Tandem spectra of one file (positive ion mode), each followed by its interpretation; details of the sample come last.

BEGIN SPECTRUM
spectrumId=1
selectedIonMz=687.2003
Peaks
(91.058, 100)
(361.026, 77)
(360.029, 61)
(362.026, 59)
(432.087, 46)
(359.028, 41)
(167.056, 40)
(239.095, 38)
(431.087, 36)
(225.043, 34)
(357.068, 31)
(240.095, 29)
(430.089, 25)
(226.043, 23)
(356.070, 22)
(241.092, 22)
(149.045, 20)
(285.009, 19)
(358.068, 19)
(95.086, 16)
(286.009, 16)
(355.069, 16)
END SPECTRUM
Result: Not annotated. RT 656 s.

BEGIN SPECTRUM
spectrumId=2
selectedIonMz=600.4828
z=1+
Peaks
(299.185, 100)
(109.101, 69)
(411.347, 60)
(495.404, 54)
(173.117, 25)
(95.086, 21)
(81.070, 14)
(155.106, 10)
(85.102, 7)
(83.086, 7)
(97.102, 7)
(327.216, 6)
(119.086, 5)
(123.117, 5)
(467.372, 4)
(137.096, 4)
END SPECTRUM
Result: Ion formula probably C34H66NO7+. RT 659 s.
Annotated peaks: 81.070: C6H9+ | 83.086: C6H11+ | 85.102: C6H13+ | 95.086: C7H11+ | 97.102: C7H13+ | 109.101: C8H13+ | 119.086: C9H11+ | 123.117: C9H15+ | 137.096: C9H13O+ | 155.106: C9H15O2+ | 173.117: C9H17O3+ | 299.185: C16H27O5+ | 327.216: C18H31O5+ | 411.347: C25H47O4+ | 495.404: C30H55O5+

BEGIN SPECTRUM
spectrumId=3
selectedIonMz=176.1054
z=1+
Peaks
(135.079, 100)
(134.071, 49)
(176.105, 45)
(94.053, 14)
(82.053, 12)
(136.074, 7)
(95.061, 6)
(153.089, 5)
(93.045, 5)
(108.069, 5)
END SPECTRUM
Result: Not annotated. RT 654 s.

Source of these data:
Mass spectrometer: Q Exactive
This injection: method: Q Exactive, positive mode, top5 DDA; material: standard N-geranyl-L-glutamic acid; run type: standard
Project: Pseudonitzschia Cell Extracts 191228
Repository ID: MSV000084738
